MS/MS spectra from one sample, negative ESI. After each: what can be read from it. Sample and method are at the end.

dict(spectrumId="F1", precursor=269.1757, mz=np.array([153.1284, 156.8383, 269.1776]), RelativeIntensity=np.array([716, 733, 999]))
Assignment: Best ion formula, uncertain: C15H25O4-. A better scan would help confirm this. The spectrum may be mixed. RT = 2.2 min Energy setting: 30.

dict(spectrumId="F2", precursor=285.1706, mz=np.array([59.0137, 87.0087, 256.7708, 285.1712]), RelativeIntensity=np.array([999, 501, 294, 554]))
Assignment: Best ion formula, uncertain: C15H25O5-. Confidence 0.89. The spectrum may be mixed. RT = 2.2 min Energy setting: 30.
Annotated peaks: 285.1712 = C15H25O5- precursor; 87.0087 = C3H3O3-; 59.0137 = C2H3O2-

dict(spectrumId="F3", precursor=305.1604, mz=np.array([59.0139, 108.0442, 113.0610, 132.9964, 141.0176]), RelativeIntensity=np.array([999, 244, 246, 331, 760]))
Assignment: Best ion formula, uncertain: C14H25O7-. A better scan would help confirm this. The spectrum may be mixed. RT = 2.2 min Energy setting: 30.

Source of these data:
Organism or sample type: Caenorhabditis elegans
Mass spectrometer: Thermo Orbitrap ID-X Tribrid
Study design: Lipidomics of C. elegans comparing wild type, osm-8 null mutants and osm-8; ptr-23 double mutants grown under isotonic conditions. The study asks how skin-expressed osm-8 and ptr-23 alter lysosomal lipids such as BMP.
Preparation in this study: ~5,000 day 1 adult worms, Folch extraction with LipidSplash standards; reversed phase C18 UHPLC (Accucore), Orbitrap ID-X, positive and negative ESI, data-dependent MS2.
Time: day 1 adult
Material: whole worms (day 1 adults)
Method: negative mode lipidomics, C18
Medium: NGM plates with OP50, 51 mM NaCl
Genotype: osm-8(dr170) mutant
Study: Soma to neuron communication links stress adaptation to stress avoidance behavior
